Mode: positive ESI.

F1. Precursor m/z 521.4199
strong (>30%): 81.0705 [C6H9+] 93.0705 [C7H9+] 95.0861 [C7H11+] 107.0860 [C8H11+] 109.0653 [C7H9O+] 109.1016 [C8H13+] 119.0858 [C9H11+] 121.1014 [C9H13+] 123.1171 [C9H15+] 127.0755 [C7H11O2+] 133.1014 [C10H13+] 135.1169 [C10H15+] 139.1118 [C9H15O+] 147.1169 [C11H15+] 149.1326 [C11H17+] 163.1482 [C12H19+] 175.1485 [C13H19+] 485.4004 [C32H53O3+]
Result: Likely formula C32H56O5 ([M+H]+, ion C32H57O5+). Confidence 0.84. Elutes at 11.0 min.

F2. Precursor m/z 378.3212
strong (>30%): 117.0549 [C5H9O3+]
medium (5-30%): 85.1018 [C6H13+] 87.0447 [C4H7O2+] 179.0915 [C7H15O5+]
weak (<5%): 107.0707 [C4H11O3+] 119.0706 [C5H11O3+]
Result: Tentatively methyl 2-[2-(2-tridecoxyethoxy)ethoxy]acetate, CCCCCCCCCCCCCOCCOCCOCC(=O)OC or a related isomer (C20H40O5, [M+NH4]+). Confidence 0.54. Elutes at 11.1 min.
Candidates for C20H40O5 [M+NH4]+, with the chance of each: methyl 2-[2-(2-tridecoxyethoxy)ethoxy]acetate, CCCCCCCCCCCCCOCCOCCOCC(=O)OC, p=54% | other, p=46%

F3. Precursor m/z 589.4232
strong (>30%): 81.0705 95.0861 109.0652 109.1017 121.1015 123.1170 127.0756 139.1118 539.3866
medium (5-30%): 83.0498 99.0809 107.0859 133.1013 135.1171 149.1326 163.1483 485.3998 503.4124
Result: Tentative formulas, best first: C32H62O7P+ (85% of fragment height). Fragments with one fitting formula: 163.1483 C12H19+, 149.1326 C11H17+, 139.1118 C9H15O+, 135.1171 C10H15+, 133.1013 C10H13+, 127.0756 C7H11O2+, 123.1170 C9H15+, 121.1015 C9H13+, 109.1017 C8H13+, 109.0652 C7H9O+, 107.0859 C8H11+, 99.0809 C6H11O+, 95.0861 C7H11+. Elutes at 11.1 min.

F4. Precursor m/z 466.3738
strong (>30%): 117.0550 [C5H9O3+]
medium (5-30%): 85.1018 [C6H13+] 89.0603 133.0861 161.0810 [C7H13O4+] 267.1439 [C11H23O7+]
weak (<5%): 103.0758 [C5H11O2+]
Result: Tentatively CCCCCCCCCCCCCOCCOCCOCCOCCOCC(=O)OC or a related isomer (C24H48O7, [M+NH4]+). Class: Carboxylic acids and derivatives. Confidence 0.62. Elutes at 11.1 min.
Candidates for C24H48O7 [M+NH4]+, with the chance of each: CCCCCCCCCCCCCOCCOCCOCCOCCOCC(=O)OC, p=62% | other, p=38%

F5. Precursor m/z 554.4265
strong (>30%): 117.0550 [C5H9O3+]
medium (5-30%): 81.0706 [C6H9+] 85.1018 [C6H13+] 89.0603 [C4H9O2+] 95.0861 [C7H11+] 107.0860 [C8H11+] 109.0653 [C7H9O+] 109.1016 [C8H13+] 123.1172 [C9H15+] 133.0862 [C6H13O3+] 139.1118 [C9H15O+] 140.1153 161.0809 [C7H13O4+] 355.1966 [C15H31O9+] 406.3399 486.4029 504.4137 554.4276 [C28H60NO9+ precursor]
Result: Likely formula C28H56O9 ([M+NH4]+, ion C28H60NO9+). A better scan would help confirm this. Confidence 0.81. Elutes at 11.1 min.
Candidates for C28H56O9 [M+NH4]+, with the chance of each: CCCCCCCCCCCCCOCCOCCOCCOCCOCCOCCOCC(=O)OC, p=51% | other, p=49%

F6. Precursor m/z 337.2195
strong (>30%): 81.0705 89.0425 91.0548 93.0703 337.2190
medium (5-30%): 79.0549 95.0860 105.0704 107.0859 119.0858 131.0859 133.1014 135.0806 143.0525 145.1013 147.1168 173.1327 289.2162
Result: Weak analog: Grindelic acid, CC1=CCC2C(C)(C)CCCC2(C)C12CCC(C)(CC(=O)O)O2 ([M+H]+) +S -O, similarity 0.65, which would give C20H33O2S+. Tentative formulas, best first: C20H33O2S+ (92% of fragment height). Assuming C20H33O2S+: assigned ions: 289.2162 C19H29O2+, 173.1327 C13H17+, 147.1168 C11H15+, 145.1013 C11H13+, 143.0525 C7H11OS+, 135.0806 C9H11O+, 133.1014 C10H13+, 131.0859 C10H11+, 119.0858 C9H11+, 107.0859 C8H11+, 105.0704 C8H9+, 95.0860 C7H11+, 93.0703 C7H9+, 91.0548 C7H7+, 89.0425 C4H9S+, 81.0705 C6H9+, 79.0549 C6H7+. Precursor loses CH4S to 289.2162. Elutes at 11.1 min.

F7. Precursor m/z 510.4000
strong (>30%): 117.0549 [C5H9O3+]
medium (5-30%): 85.1018 [C6H13+] 87.0447 [C4H7O2+] 89.0603 [C4H9O2+] 103.0395 [C4H7O3+] 133.0861 [C6H13O3+] 161.0810 [C7H13O4+] 311.1698 [C13H27O8+] 510.3999 [C26H56NO8+ precursor]
Result: Tentatively CCCCCCCCCCCCCOCCOCCOCCOCCOCCOCC(=O)OC or a related isomer (C26H52O8, [M+NH4]+). Class: Carboxylic acids and derivatives. Confidence 0.52. Elutes at 11.1 min.
Candidates for C26H52O8 [M+NH4]+, with the chance of each: CCCCCCCCCCCCCOCCOCCOCCOCCOCCOCC(=O)OC, p=52% | other, p=48%

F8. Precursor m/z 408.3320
strong (>30%): 117.0550 [C5H9O3+]
medium (5-30%): 85.1018 [C6H13+] 89.0603 163.0967 [C7H15O4+] 223.1177 [C9H19O6+]
weak (<5%): 87.0446 [C4H7O2+]
Result: Likely methyl 2-[2-[2-(2-dodecoxyethoxy)ethoxy]ethoxy]acetate, CCCCCCCCCCCCOCCOCCOCCOCC(=O)OC or a close isomer (C21H42O6, [M+NH4]+). Confidence 0.73. Elutes at 11.1 min.
Candidates for C21H42O6 [M+NH4]+, with the chance of each: methyl 2-[2-[2-(2-dodecoxyethoxy)ethoxy]ethoxy]acetate, CCCCCCCCCCCCOCCOCCOCCOCC(=O)OC, p=73% | other, p=27%

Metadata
Study organism: Lingulodinium
Acquired on: Q Exactive
Method: positive mode
Material: seawater dissolved organic matter (PPL extracted)
Setting: coastal pier, red tide bloom
Dataset: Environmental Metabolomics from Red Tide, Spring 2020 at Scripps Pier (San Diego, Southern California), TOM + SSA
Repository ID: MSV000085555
